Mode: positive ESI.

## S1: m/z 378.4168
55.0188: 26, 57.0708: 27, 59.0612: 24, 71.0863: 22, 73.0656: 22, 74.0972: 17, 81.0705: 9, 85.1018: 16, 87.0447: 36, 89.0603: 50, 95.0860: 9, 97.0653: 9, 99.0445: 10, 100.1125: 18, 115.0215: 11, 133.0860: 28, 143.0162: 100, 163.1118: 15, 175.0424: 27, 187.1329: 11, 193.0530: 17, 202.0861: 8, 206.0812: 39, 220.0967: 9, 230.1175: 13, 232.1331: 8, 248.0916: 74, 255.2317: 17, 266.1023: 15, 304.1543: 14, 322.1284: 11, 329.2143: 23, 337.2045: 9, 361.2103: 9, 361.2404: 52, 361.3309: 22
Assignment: Fragments with one fitting formula: 100.1125 C6H14N+, 99.0445 C5H7O2+, 97.0653 C6H9O+, 95.0860 C7H11+, 89.0603 C4H9O2+, 87.0447 C4H7O2+, 85.1018 C6H13+, 81.0705 C6H9+, 74.0972 C4H12N+, 73.0656 C4H9O+, 71.0863 C5H11+, 59.0612 C2H7N2+. Energy setting: 25.

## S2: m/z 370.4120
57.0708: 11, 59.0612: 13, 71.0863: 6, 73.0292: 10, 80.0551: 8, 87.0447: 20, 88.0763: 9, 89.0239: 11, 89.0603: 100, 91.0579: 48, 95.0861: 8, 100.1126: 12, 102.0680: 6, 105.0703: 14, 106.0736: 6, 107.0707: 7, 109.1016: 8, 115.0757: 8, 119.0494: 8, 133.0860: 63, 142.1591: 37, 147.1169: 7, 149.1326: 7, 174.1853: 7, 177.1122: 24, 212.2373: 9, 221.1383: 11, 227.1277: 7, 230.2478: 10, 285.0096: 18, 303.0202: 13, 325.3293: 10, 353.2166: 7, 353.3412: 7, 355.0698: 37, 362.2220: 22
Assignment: Fragments with one fitting formula: 109.1016 C8H13+, 107.0707 C4H11O3+, 105.0703 C8H9+, 100.1126 C6H14N+, 95.0861 C7H11+, 89.0603 C4H9O2+, 89.0239 C3H5O3+, 88.0763 C4H10NO+, 87.0447 C4H7O2+, 73.0292 C3H5O2+, 71.0863 C5H11+, 59.0612 C2H7N2+. Energy setting: 25.

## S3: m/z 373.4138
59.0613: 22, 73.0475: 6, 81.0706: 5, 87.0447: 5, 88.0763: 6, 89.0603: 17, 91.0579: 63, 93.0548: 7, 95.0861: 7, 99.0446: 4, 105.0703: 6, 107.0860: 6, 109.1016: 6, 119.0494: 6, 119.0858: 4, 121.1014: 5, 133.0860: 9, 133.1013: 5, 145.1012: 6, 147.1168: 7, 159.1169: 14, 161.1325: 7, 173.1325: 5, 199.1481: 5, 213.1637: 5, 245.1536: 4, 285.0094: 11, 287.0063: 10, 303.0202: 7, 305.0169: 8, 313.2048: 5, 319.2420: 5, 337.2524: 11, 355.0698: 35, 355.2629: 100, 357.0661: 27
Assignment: Fragments with one fitting formula: 109.1016 C8H13+, 107.0860 C8H11+, 105.0703 C8H9+, 95.0861 C7H11+, 89.0603 C4H9O2+, 88.0763 C4H10NO+, 81.0706 C6H9+, 59.0613 C2H7N2+. Energy setting: 25.

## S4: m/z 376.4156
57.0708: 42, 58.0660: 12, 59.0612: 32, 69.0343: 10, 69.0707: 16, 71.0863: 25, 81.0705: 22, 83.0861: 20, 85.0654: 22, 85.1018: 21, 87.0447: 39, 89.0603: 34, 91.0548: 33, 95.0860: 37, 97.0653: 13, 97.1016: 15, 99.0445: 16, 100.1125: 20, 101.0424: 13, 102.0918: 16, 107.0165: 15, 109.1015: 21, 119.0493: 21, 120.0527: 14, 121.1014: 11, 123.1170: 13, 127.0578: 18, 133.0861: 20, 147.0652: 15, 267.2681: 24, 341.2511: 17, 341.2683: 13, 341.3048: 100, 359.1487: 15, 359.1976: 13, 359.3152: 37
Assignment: Fragments with one fitting formula: 109.1015 C8H13+, 102.0918 C5H12NO+, 100.1125 C6H14N+, 99.0445 C5H7O2+, 97.1016 C7H13+, 97.0653 C6H9O+, 95.0860 C7H11+, 91.0548 C7H7+, 89.0603 C4H9O2+, 87.0447 C4H7O2+, 85.1018 C6H13+, 85.0654 C5H9O+, 83.0861 C6H11+, 81.0705 C6H9+, 71.0863 C5H11+, 69.0707 C5H9+, 69.0343 C4H5O+, 59.0612 C2H7N2+. Energy setting: 25.

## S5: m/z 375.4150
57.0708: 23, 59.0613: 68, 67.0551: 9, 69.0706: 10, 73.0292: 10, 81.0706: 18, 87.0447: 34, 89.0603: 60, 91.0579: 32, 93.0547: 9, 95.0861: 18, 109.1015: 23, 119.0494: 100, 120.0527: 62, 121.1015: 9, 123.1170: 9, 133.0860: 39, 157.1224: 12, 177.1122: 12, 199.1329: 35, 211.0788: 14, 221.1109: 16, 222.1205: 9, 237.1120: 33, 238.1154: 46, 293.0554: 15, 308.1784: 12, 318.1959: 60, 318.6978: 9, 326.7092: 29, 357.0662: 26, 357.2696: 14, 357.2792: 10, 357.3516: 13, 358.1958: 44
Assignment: Fragments with one fitting formula: 109.1015 C8H13+, 95.0861 C7H11+, 89.0603 C4H9O2+, 87.0447 C4H7O2+, 81.0706 C6H9+, 73.0292 C3H5O2+, 69.0706 C5H9+, 67.0551 C5H7+, 59.0613 C2H7N2+. Energy setting: 25.

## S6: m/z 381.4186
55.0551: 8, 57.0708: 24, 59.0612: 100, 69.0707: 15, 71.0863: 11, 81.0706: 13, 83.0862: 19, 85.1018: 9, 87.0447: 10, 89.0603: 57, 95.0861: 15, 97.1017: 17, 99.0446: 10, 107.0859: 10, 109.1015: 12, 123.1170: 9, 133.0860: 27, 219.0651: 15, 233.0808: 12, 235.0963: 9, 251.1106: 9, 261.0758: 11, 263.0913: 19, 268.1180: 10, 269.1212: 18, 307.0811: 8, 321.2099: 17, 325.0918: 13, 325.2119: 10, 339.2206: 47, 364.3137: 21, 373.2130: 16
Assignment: Fragments with one fitting formula: 109.1015 C8H13+, 107.0859 C8H11+, 99.0446 C5H7O2+, 97.1017 C7H13+, 95.0861 C7H11+, 89.0603 C4H9O2+, 87.0447 C4H7O2+, 85.1018 C6H13+, 83.0862 C6H11+, 81.0706 C6H9+, 71.0863 C5H11+, 69.0707 C5H9+, 59.0612 C2H7N2+. Energy setting: 25.

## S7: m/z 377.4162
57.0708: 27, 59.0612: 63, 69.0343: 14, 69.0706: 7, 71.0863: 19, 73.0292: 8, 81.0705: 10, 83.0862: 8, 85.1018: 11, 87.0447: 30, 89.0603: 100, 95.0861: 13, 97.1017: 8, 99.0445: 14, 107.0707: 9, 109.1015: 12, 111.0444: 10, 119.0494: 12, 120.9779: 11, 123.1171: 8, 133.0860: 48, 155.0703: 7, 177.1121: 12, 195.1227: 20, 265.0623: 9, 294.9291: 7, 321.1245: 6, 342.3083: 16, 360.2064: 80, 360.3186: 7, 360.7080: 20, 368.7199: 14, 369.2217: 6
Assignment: Fragments with one fitting formula: 111.0444 C6H7O2+, 109.1015 C8H13+, 107.0707 C4H11O3+, 99.0445 C5H7O2+, 97.1017 C7H13+, 95.0861 C7H11+, 89.0603 C4H9O2+, 87.0447 C4H7O2+, 85.1018 C6H13+, 83.0862 C6H11+, 81.0705 C6H9+, 73.0292 C3H5O2+, 71.0863 C5H11+, 69.0706 C5H9+, 69.0343 C4H5O+, 59.0612 C2H7N2+. Energy setting: 25.

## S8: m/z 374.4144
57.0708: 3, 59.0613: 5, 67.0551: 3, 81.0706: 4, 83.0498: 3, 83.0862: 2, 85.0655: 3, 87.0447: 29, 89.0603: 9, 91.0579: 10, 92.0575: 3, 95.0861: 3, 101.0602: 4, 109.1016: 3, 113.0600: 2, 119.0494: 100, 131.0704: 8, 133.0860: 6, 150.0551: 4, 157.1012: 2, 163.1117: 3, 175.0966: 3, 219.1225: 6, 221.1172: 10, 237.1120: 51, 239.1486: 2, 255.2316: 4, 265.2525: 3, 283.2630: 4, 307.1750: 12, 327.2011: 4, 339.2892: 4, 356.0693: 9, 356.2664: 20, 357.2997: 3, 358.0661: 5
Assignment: Fragments with one fitting formula: 89.0603 C4H9O2+, 87.0447 C4H7O2+. Energy setting: 25.

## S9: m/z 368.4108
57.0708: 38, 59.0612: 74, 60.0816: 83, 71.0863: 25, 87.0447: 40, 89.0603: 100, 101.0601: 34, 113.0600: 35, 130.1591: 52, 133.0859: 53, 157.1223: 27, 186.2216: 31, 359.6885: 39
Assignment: Fragments with one fitting formula: 101.0601 C5H9O2+, 89.0603 C4H9O2+, 87.0447 C4H7O2+, 71.0863 C5H11+, 60.0816 C3H10N+, 59.0612 C2H7N2+. Energy setting: 25.

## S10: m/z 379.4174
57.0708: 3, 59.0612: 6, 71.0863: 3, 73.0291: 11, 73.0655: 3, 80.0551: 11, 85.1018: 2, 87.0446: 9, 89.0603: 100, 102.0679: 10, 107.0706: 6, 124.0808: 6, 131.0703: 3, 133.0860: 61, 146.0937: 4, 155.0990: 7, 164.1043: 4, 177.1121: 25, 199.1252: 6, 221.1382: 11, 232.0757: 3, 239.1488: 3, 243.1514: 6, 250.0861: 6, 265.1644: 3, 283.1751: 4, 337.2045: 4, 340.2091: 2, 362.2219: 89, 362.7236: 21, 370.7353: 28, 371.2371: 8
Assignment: Fragments with one fitting formula: 107.0706 C4H11O3+, 89.0603 C4H9O2+, 87.0446 C4H7O2+, 73.0291 C3H5O2+, 59.0612 C2H7N2+. Energy setting: 25.

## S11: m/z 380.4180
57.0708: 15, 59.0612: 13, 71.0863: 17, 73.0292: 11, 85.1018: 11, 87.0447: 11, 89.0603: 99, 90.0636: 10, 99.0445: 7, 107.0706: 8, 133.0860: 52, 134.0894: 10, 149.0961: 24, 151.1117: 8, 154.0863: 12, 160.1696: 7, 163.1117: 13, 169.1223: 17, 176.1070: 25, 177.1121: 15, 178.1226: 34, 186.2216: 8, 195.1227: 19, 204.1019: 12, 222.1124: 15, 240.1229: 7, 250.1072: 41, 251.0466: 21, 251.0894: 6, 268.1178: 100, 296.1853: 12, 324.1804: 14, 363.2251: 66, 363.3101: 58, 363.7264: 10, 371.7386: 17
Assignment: Fragments with one fitting formula: 107.0706 C4H11O3+, 99.0445 C5H7O2+, 89.0603 C4H9O2+, 87.0447 C4H7O2+, 85.1018 C6H13+, 73.0292 C3H5O2+, 71.0863 C5H11+, 59.0612 C2H7N2+. Energy setting: 25.

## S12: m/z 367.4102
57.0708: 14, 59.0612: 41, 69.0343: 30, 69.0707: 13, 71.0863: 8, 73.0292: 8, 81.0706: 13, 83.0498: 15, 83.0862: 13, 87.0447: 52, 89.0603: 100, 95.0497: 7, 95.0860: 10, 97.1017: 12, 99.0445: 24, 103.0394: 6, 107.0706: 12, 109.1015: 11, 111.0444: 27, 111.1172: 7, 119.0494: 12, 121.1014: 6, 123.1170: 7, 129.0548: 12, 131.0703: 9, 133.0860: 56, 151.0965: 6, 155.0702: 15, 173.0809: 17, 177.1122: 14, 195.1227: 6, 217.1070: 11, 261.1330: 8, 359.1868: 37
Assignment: Fragments with one fitting formula: 111.1172 C8H15+, 111.0444 C6H7O2+, 109.1015 C8H13+, 107.0706 C4H11O3+, 103.0394 C4H7O3+, 99.0445 C5H7O2+, 97.1017 C7H13+, 95.0860 C7H11+, 95.0497 C6H7O+, 89.0603 C4H9O2+, 87.0447 C4H7O2+, 83.0862 C6H11+, 83.0498 C5H7O+, 81.0706 C6H9+, 73.0292 C3H5O2+, 71.0863 C5H11+, 69.0707 C5H9+, 69.0343 C4H5O+, 59.0612 C2H7N2+. Energy setting: 25.

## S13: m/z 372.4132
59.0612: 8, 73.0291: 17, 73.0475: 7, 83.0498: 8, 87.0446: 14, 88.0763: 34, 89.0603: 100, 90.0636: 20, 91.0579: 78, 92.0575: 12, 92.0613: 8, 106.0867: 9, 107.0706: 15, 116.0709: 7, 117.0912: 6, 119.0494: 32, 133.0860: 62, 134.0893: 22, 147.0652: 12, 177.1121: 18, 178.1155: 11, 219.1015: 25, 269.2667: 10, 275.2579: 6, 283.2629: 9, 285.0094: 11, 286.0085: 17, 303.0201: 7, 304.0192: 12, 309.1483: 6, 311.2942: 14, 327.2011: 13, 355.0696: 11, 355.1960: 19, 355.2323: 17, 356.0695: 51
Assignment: Fragments with one fitting formula: 107.0706 C4H11O3+, 106.0867 C4H12NO2+, 89.0603 C4H9O2+, 88.0763 C4H10NO+, 87.0446 C4H7O2+, 83.0498 C5H7O+, 73.0291 C3H5O2+, 59.0612 C2H7N2+. Energy setting: 25.

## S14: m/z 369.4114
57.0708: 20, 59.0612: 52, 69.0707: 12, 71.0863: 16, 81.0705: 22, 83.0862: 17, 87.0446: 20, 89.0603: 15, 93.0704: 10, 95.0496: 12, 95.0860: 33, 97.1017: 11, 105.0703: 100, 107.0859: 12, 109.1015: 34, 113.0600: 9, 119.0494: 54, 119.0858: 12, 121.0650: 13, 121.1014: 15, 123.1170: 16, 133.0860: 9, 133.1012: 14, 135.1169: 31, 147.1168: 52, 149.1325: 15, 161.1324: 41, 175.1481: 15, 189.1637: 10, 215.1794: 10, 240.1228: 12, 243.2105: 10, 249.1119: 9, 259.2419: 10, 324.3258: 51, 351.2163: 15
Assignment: Fragments with one fitting formula: 109.1015 C8H13+, 107.0859 C8H11+, 105.0703 C8H9+, 97.1017 C7H13+, 95.0860 C7H11+, 95.0496 C6H7O+, 93.0704 C7H9+, 89.0603 C4H9O2+, 87.0446 C4H7O2+, 83.0862 C6H11+, 81.0705 C6H9+, 71.0863 C5H11+, 69.0707 C5H9+, 59.0612 C2H7N2+. Energy setting: 25.

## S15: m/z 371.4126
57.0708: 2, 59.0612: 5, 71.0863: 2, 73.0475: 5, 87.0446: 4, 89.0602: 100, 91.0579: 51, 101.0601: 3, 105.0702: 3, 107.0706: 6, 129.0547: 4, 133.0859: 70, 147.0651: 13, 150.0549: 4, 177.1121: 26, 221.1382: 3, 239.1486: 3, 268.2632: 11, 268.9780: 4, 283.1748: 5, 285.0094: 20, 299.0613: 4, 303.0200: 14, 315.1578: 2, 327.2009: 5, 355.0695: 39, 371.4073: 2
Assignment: Fragments with one fitting formula: 107.0706 C4H11O3+, 89.0602 C4H9O2+, 59.0612 C2H7N2+. Energy setting: 25.

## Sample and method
Organism: Mus musculus
MS platform: Thermo Q Exactive Plus Orbitrap
Preparation in this study: Liver homogenized in water, extracted with CHCl3/MeOH with internal standards, phase separation with ammonium acetate; direct infusion ESI positive on Q Exactive Plus, LipidXplorer quantification.
Dose: 100 mg/kg body weight weekly
Treatment: 50 nm polystyrene nanoplastic
Time: 12 weeks
Material: liver
Sample metadata: condition: 50 nm
Study: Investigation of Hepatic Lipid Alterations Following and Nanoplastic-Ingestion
